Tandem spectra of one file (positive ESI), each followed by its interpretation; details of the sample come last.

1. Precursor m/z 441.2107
(439.238 34);(267.121 36) (C12H20NaO5+ loss of C8H14O4);(255.120 36);(251.124 35);(237.112 65);(219.177 59) (C15H23O+);(209.077 36);(197.080 52) (C8H14NaO4+);(193.083 56) (C9H14NaO3+);(181.084 47) (C8H14NaO3+);(179.070 31);(123.042 100);(121.064 43) (C6H10NaO+);(109.103 45)
Interpretation: C20H34NaO9+; most likely C20H34O9 as [M+Na]+. No structure assigned. This scan alone may not settle the call. Confidence 0.76. Observed at 369 s.

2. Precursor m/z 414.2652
(414.265 33) (C25H36NO4+ (precursor));(396.255 27) (C25H34NO3+ loss of H2O);(215.180 63) (C16H23+ loss of C9H13NO4);(200.093 21) (C9H14NO4+);(196.098 60) (C10H14NO3+);(188.057 100);(173.133 20) (C13H17+);(170.046 73) (C7H8NO4+);(161.133 18) (C12H17+);(159.118 28) (C12H15+);(156.066 21) (C7H10NO3+);(144.067 26) (C6H10NO3+);(140.035 54) (C6H6NO3+);(121.103 22) (C9H13+)
Interpretation: C25H36NO4+; most likely C25H35NO4 as [M+H]+. No structure assigned. Confidence 0.99. Observed at 351 s.
Chance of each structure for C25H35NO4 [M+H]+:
Phomasetin, CC=CC=CC1C(C)=CC2CC(C)CCC2C1(C)C(O)=C1C(=O)C(CO)N(C)C1=O, p=0.48
Coniosetin, CC=CC=CC1C(C)=CC2CC(C)CCC2C1(C)C(O)=C1C(=O)C(C(C)O)N=C1O, p=0.16
other, p=0.36

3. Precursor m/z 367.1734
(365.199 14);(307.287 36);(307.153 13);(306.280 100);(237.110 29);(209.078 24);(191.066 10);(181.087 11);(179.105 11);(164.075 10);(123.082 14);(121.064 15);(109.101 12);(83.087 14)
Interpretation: Tentative composition C17H28NaO7+. The call may need more than this one scan. Some main peaks are unassigned, so the spectrum may be mixed. Observed at 352 s.

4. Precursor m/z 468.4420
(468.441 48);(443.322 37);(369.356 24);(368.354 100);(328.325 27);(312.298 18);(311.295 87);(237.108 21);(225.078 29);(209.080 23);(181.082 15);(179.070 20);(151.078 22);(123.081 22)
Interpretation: Tentative composition C29H58NO3+. Observed at 336 s.

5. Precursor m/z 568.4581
(568.459 25) (C33H62NO6+ (precursor));(394.373 6) (C25H48NO2+ loss of C8H14O4);(370.360 3);(369.357 23);(368.353 100) (C23H46NO2+);(328.324 3);(312.300 8);(311.296 35) (C20H39O2+);(123.118 17) (C9H15+);(123.042 3);(102.092 15) (C5H12NO+)
Interpretation: C33H62NO6+; most likely C33H61NO6 as [M+H]+. No structure assigned. Confidence 0.83. Observed at 338 s.
Chance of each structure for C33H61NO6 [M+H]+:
CCCCCCCCCCCCCCCCCC(=O)OCCN1C(C)(C)CC(OC(=O)CCC(=O)O)CC1(C)C (in silico), p=0.21
other, p=0.79

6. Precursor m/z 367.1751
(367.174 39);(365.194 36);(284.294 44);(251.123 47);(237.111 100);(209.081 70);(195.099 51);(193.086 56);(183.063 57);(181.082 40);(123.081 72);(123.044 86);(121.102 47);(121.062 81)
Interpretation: Tentative composition C19H27O7+. This scan alone may not settle the call. Observed at 367 s.

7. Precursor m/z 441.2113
(439.237 48);(311.145 51);(251.125 50) (C12H20NaO4+ loss of C8H14O5);(237.113 81);(235.133 58);(209.081 81);(197.079 62) (C8H14NaO4+);(193.086 47);(181.085 63) (C8H14NaO3+);(137.057 42);(123.082 52) (C8H11O+);(123.042 100);(121.064 67) (C6H10NaO+);(95.087 57) (C7H11+)
Interpretation: C20H34NaO9+; most likely C20H34O9 as [M+Na]+. No structure assigned. This scan alone may not settle the call. Confidence 0.74. Observed at 358 s.

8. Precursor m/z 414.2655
(414.268 34) (C25H36NO4+ (precursor));(215.181 62) (C16H23+ loss of C9H13NO4);(196.098 48) (C10H14NO3+);(188.057 100);(177.165 21) (C13H21+);(170.045 94) (C7H8NO4+);(159.117 42) (C12H15+);(144.066 27) (C6H10NO3+);(140.035 75) (C6H6NO3+);(135.118 24) (C10H15+);(133.101 23) (C10H13+);(121.101 37) (C9H13+);(119.087 23) (C9H11+);(109.103 27) (C8H13+)
Interpretation: C25H36NO4+; most likely C25H35NO4 as [M+H]+. No structure assigned. Confidence 0.98. Observed at 359 s.
Chance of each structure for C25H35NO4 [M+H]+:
Phomasetin, CC=CC=CC1C(C)=CC2CC(C)CCC2C1(C)C(O)=C1C(=O)C(CO)N(C)C1=O, p=0.48
Coniosetin, CC=CC=CC1C(C)=CC2CC(C)CCC2C1(C)C(O)=C1C(=O)C(C(C)O)N=C1O, p=0.16
other, p=0.36

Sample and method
Source: Byssochlamys verrucosa
Mass spectrometer: impact HD
Preparation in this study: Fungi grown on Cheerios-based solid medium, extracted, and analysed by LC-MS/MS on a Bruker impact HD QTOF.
Medium: Cheerios-based medium
Material: fungal culture extract
Project: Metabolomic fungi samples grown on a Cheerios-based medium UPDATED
Keywords: Metabolomic, fungi, Microbes, Cheerios
